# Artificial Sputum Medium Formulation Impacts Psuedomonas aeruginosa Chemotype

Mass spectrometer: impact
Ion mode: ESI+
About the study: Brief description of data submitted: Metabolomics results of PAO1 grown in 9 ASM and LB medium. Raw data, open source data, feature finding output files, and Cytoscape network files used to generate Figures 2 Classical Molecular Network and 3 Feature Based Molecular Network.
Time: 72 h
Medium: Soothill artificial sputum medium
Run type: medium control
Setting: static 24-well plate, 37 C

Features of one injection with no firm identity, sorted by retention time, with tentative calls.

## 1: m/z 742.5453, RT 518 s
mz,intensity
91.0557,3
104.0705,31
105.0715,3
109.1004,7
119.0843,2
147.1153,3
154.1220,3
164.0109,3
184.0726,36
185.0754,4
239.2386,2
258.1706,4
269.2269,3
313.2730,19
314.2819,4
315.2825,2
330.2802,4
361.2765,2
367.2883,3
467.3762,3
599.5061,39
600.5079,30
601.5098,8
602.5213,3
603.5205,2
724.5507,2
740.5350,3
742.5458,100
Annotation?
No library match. No formula scored well. Fragments with one fitting formula: 109.1004 C8H13+, 104.0705 C4H10NO2+.

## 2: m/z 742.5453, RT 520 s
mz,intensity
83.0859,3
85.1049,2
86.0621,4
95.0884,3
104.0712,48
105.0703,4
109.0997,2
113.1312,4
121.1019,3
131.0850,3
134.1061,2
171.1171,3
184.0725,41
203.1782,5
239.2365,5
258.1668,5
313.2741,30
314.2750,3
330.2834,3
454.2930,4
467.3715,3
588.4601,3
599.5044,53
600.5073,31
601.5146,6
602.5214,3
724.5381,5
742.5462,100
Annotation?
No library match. No formula scored well. Fragments with one fitting formula: 171.1171 C13H15+, 131.0850 C10H11+, 105.0703 C8H9+, 83.0859 C6H11+.

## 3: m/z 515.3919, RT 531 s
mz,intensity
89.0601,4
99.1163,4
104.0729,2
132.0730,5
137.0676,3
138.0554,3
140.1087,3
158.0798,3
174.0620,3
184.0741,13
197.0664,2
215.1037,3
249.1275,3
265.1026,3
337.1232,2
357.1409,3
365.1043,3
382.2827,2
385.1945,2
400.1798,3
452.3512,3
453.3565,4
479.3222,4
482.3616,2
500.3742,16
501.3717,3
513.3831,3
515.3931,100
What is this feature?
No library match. No formula scored well. Fragments with one fitting formula: 138.0554 C7H8NO2+, 99.1163 C7H15+, 89.0601 C4H9O2+.

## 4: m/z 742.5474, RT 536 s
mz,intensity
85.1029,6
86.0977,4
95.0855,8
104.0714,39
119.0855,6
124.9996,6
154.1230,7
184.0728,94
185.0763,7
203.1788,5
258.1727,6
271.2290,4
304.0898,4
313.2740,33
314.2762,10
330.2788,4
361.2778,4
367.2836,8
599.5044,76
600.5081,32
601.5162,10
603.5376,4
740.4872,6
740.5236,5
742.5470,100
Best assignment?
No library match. No formula scored well. Fragments with one fitting formula: 154.1230 C9H16NO+, 119.0855 C9H11+, 95.0855 C7H11+.

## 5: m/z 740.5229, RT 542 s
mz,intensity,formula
95.0856,8,C7H11+
97.1027,4,
104.0723,14,
119.0846,11,C9H11+
171.1181,6,
184.0728,45,C5H15NO4P+
239.2348,6,
258.1702,6,C13H24NO4+
313.2744,41,C19H37O3+
314.2789,9,
581.3387,6,
599.5039,100,C39H67O4+
600.5055,58,
601.5147,12,
Annotation?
The ion is C41H75NO8P+. Class: Glycerophospholipids. A better scan would help confirm this. (p = 0.97)

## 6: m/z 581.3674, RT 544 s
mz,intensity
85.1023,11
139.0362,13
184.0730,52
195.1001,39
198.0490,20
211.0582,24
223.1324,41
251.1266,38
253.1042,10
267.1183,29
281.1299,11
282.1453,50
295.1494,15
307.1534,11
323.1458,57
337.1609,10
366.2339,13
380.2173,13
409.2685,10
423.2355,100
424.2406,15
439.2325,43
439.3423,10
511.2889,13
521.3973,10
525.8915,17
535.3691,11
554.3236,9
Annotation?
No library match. No formula scored well.

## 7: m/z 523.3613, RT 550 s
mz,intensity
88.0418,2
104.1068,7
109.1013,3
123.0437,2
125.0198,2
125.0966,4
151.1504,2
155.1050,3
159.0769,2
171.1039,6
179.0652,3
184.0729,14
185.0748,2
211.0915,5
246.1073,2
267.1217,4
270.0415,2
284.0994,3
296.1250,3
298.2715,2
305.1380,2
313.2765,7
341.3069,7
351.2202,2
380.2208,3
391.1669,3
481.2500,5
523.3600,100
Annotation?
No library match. No formula scored well. Fragments with one fitting formula: 125.0966 C8H13O+, 123.0437 C7H7O2+, 109.1013 C8H13+, 104.1068 C5H14NO+.

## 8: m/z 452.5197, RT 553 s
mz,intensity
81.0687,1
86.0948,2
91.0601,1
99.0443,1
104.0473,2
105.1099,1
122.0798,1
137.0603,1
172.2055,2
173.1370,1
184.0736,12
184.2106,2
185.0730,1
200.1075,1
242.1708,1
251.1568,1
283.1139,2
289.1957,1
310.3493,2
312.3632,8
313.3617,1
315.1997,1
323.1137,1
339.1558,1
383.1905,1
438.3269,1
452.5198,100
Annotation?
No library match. No formula scored well. Fragments with one fitting formula: 172.2055 C11H26N+, 99.0443 C5H7O2+.

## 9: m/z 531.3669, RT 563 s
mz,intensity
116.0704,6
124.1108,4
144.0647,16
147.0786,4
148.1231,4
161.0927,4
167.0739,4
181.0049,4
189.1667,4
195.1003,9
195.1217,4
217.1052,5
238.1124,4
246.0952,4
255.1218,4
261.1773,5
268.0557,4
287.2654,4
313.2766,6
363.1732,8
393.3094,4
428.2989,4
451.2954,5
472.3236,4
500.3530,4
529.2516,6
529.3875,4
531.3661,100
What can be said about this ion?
Ion formula probably C30H52NaO6+. A better scan would help confirm this.

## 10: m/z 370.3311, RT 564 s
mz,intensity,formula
86.0598,5,C4H8NO+
142.1590,14,C9H20N+
154.1589,34,C10H20N+
155.1625,6,
156.1747,23,C10H22N+
180.1745,6,C12H22N+
198.1856,14,C12H24NO+
210.1846,7,C13H24NO+
228.1950,100,C13H26NO2+
229.1994,15,
368.4249,8,
370.3316,20,precursor
What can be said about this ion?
C22H44NO3+; most likely C22H43NO3 as [M+H]+. No structure assigned. (p = 0.81)

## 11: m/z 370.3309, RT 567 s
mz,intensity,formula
86.0606,7,C4H8NO+
142.1597,14,C9H20N+
154.1585,35,C10H20N+
156.1756,23,
180.1751,6,C12H22N+
198.1848,16,C12H24NO+
212.2022,4,
228.1961,100,C13H26NO2+
229.1997,14,
368.4254,21,
370.3315,18,precursor
Annotation?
C22H44NO3+; most likely C22H43NO3 as [M+H]+. No structure assigned. (p = 0.80)

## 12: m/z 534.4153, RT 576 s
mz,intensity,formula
116.0709,35,C5H10NO2+
132.0663,5,C5H10NO3+
144.0660,100,C6H10NO3+
145.0695,6,
162.0805,5,
184.0711,5,
282.2781,19,C18H36NO+
307.1123,14,
363.1721,11,
497.2734,8,
516.4085,5,
534.4152,87,precursor
Best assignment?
Ion formula probably C32H56NO5+. (p = 0.67)

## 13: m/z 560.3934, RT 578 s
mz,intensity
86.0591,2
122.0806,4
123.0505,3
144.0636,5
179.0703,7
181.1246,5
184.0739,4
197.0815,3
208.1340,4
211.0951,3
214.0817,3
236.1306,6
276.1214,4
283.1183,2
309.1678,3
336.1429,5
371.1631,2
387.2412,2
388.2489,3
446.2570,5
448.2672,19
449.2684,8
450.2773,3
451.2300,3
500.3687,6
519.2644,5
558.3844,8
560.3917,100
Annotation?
Ion formula probably C33H54NO6+. A better scan would help confirm this.

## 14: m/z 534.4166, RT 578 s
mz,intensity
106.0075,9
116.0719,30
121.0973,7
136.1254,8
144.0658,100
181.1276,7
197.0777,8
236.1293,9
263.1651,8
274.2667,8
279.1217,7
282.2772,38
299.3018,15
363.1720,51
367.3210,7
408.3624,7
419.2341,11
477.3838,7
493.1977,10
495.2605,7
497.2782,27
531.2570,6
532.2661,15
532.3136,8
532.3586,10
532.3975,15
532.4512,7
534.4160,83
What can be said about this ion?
Ion formula probably C32H56NO5+. A better scan would help confirm this.

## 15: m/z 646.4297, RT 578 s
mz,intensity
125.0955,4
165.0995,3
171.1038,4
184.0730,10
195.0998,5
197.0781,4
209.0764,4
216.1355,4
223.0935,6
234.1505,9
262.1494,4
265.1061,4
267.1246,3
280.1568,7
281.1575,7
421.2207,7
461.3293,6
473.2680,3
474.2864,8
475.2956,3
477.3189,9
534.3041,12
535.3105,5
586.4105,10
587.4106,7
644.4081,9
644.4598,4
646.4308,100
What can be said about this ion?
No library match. No formula scored well. Neutral losses: C2H4O2 to 586.4105.

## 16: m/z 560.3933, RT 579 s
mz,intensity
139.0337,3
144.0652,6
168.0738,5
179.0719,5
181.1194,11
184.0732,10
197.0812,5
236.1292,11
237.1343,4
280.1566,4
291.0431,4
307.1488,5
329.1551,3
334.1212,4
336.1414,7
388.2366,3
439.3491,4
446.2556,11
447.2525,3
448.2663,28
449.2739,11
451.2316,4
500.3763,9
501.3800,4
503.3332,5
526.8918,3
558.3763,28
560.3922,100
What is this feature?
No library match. No formula scored well. Fragments with one fitting formula: 144.0652 C6H10NO3+.

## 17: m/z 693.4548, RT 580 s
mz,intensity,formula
97.1027,1,
125.0962,2,C8H13O+
171.1008,2,C9H15O3+
211.0945,6,C9H16NaO4+
212.0997,1,
227.1283,3,C12H19O4+
249.1092,1,C12H18NaO4+
437.2154,8,C21H34NaO8+
438.2176,2,
483.3679,2,C28H51O6+
505.3515,12,
506.3535,4,
507.3579,1,
691.4469,1,
693.4550,100,precursor
Which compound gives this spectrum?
Ion formula probably C37H66NaO10+.

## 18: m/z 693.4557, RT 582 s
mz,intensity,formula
83.0861,1,C6H11+
125.0959,1,C8H13O+
171.1024,2,C9H15O3+
211.0939,7,C9H16NaO4+
212.0982,1,
227.1283,3,C12H19O4+
228.1324,1,
249.1099,1,C12H18NaO4+
415.2367,1,
437.2156,7,C21H34NaO8+
438.2204,2,
483.3670,1,
484.3674,1,
505.3504,14,
506.3544,3,
507.3563,1,
691.4404,1,
693.4538,100,precursor
Identity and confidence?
Ion formula probably C37H66NaO10+.

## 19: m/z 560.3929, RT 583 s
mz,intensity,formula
163.1155,3,
190.1221,3,C12H16NO+
197.0798,7,C10H13O4+
208.1329,3,C12H18NO2+
218.1182,4,C13H16NO2+
234.1135,5,
235.1165,2,C10H19O6+
236.1281,14,C13H18NO3+
237.1315,3,
254.1388,5,C13H20NO4+
276.1211,3,C13H19NNaO4+
305.1726,5,C16H26NaO4+
306.1778,2,
336.1416,3,C15H23NNaO6+
386.2332,3,
388.2450,15,C21H35NNaO4+
389.2471,4,
391.2505,2,
446.2501,5,C23H37NNaO6+
448.2676,15,C23H39NNaO6+
449.2729,3,
450.2708,2,
498.3577,3,
499.3598,2,
500.3710,23,C29H51NNaO4+ (loss of C2H4O2)
501.3759,10,
558.3774,12,
560.3918,100,precursor
Identity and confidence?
C31H55NNaO6+; most likely C31H55NO6 as [M+Na]+. No structure assigned. (p = 0.82)
